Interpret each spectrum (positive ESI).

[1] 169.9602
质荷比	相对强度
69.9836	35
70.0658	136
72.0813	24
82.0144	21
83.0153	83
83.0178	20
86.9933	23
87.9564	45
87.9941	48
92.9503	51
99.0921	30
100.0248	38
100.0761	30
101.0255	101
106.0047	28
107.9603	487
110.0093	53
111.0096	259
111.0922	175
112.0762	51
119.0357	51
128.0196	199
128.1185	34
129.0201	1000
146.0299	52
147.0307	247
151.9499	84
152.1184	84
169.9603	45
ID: No confident formula. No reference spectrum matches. Retention 2.8 min.

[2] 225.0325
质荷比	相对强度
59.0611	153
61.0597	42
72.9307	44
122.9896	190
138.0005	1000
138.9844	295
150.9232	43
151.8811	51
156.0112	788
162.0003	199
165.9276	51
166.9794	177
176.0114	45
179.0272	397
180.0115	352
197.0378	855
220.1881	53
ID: Mass differences fit CO to 197.0378, CH3NO to 180.0115, CH2O2 to 179.0272. No confident formula. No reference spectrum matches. Retention 2.9 min.

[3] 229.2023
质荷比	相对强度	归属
53.0207	39
59.0611	254	C2H7N2+ (loss of C9H18N2O)
72.0815	61	C4H10N+ (loss of C7H15N3O)
84.9603	56
99.0922	497	C5H11N2+ (loss of C6H14N2O)
100.0762	373	C5H10NO+ (loss of C6H15N3)
100.0956	75
113.1077	874	C6H13N2+ (loss of C5H12N2O)
114.0919	83	C6H12NO+ (loss of C5H13N3)
114.1048	46
114.1112	262
141.9963	178
142.9799	60
157.1334	51	C8H17N2O+ (loss of C3H8N2)
160.0068	140
170.9748	41
171.1494	581	C9H19N2O+ (loss of C2H6N2)
176.8064	45
183.0229	57
184.0068	78
188.1761	65	C9H22N3O+ (loss of C2H3N)
201.0334	167
210.9506	205
211.1920	66	C11H23N4+ (loss of H2O)
212.1758	497	C11H22N3O+ (loss of NH3)
212.1950	245
229.2026	1000	precursor
ID: Likely formula C11H24N4O ([M+H]+, ion C11H25N4O+). Retention 2.8 min.
Possible structures for C11H24N4O [M+H]+ (probability): 0.13 CC(=N)NCCCCNCCCNC(C)=O (in silico); 0.87 not listed

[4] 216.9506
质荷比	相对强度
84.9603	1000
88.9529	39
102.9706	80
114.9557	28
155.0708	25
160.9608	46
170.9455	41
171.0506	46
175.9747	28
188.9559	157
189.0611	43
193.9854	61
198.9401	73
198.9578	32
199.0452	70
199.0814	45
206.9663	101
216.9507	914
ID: Reads as inorganic or metal-containing ion. Retention 2.6 min.

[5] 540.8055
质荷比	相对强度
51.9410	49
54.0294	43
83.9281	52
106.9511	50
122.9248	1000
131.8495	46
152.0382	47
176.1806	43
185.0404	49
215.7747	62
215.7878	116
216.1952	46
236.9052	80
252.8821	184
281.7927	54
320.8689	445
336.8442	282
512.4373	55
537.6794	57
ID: Reads as inorganic or metal-containing ion. Retention 2.9 min.

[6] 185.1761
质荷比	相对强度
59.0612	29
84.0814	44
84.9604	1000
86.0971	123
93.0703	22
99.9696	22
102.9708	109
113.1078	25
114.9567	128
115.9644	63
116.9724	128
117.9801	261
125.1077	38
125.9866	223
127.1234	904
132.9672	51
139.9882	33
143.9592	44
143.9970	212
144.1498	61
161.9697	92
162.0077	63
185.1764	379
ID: Likely formula C9H20N4 ([M+H]+, ion C9H21N4+). Some main peaks are unassigned, so the spectrum may be mixed. Retention 2.9 min.

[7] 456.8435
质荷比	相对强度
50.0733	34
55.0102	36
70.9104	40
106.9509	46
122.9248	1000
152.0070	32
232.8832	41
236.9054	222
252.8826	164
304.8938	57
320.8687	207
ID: Reads as inorganic or metal-containing ion. Retention 2.8 min.

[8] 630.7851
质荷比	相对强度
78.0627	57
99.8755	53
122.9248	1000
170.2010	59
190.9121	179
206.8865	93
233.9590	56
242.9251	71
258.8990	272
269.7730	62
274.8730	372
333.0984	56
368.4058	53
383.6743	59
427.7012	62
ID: Reads as inorganic or metal-containing ion. Retention 2.9 min.

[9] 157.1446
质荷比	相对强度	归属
56.9655	208
84.9604	167
97.9919	86
99.0922	1000	C5H11N2+ (loss of C2H6N2)
102.9707	45
116.0023	32
126.9558	22
129.0200	58
140.1183	145	C7H14N3+ (loss of NH3)
157.1451	74	precursor
ID: Likely formula C7H16N4 ([M+H]+, ion C7H17N4+). Retention 2.7 min.

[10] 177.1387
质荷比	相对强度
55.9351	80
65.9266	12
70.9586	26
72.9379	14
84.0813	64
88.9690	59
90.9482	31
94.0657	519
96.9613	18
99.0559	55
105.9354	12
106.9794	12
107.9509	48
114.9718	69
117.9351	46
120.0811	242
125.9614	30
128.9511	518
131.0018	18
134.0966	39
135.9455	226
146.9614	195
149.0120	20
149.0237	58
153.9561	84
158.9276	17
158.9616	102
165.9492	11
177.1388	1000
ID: Likely formula C11H16N2 ([M+H]+, ion C11H17N2+). Retention 2.8 min.

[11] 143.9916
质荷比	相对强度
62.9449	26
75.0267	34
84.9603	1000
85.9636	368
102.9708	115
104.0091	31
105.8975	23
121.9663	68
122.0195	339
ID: Reads as inorganic or metal-containing ion. Retention 2.7 min.

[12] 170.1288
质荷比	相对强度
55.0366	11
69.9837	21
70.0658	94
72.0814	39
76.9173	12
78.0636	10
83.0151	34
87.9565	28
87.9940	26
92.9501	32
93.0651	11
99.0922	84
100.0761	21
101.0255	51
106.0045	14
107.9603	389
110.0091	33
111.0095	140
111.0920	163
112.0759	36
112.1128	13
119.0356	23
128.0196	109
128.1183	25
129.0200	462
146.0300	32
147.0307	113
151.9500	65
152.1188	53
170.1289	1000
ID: The ion is C8H16N3O+. Another ion of the same compound would help confirm this. Retention 2.8 min.

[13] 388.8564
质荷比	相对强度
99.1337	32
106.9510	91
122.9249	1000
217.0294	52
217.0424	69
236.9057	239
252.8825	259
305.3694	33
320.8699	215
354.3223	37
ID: Reads as inorganic or metal-containing ion. Retention 2.8 min.

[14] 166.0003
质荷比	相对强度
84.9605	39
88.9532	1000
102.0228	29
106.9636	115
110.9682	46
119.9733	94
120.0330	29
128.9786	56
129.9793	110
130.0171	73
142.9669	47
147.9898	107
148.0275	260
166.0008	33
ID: Reads as inorganic or metal-containing ion. Retention 2.7 min.

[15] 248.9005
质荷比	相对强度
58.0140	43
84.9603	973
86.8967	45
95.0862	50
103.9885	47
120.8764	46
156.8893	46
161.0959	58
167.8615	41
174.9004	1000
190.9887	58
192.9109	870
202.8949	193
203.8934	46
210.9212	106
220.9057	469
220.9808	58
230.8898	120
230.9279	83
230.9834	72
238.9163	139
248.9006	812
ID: Reads as inorganic or metal-containing ion. Retention 2.6 min.

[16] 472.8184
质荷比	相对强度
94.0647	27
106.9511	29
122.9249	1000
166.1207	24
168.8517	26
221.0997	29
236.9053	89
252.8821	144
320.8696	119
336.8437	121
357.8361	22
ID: Reads as inorganic or metal-containing ion. Retention 2.8 min.

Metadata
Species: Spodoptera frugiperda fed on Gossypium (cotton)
MS platform: Q Exactive
Preparation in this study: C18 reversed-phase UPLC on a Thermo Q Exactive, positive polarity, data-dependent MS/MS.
Material: larval faeces
Method: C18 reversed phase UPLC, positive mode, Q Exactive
Data set: Massive Cotton pos gutcontent faeces
Repository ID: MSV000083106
